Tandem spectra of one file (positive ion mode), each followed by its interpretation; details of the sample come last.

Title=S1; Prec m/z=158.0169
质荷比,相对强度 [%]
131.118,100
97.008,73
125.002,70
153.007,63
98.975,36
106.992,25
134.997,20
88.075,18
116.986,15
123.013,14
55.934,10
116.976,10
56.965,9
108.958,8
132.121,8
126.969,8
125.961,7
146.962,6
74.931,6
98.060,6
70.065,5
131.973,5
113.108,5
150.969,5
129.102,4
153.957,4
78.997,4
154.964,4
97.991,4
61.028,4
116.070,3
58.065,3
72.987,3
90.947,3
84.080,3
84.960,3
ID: Probably not a sample metabolite as such: calcium adduct ion, CaC7H6N2+. Estimated probability 0.55. It comes off at 2.7 min.

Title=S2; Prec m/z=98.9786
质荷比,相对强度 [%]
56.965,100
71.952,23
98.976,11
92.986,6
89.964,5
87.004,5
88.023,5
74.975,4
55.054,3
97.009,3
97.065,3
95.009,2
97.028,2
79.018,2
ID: Likely inorganic or metal-containing ion. Estimated probability 0.80. It comes off at 2.4 min.

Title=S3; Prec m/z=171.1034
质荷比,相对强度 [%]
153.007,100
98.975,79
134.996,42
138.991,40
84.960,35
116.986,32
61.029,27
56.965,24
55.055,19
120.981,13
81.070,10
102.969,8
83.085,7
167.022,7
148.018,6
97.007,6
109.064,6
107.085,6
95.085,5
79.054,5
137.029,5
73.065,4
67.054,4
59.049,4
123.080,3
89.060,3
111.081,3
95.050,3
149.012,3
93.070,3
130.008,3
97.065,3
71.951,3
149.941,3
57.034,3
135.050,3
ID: Ion formula probably C9H15O3+. This scan alone may not settle the call. Much of the strong signal is not assigned to this ion. It comes off at 2.4 min.

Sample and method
Organism or sample type: Psiadia dentata
Sample metadata: method: MS/MS collision energy 20 eV, positive mode; material: leaves
Project: LC-MS/MS analysis of Psiadia dentata from Reunion Island
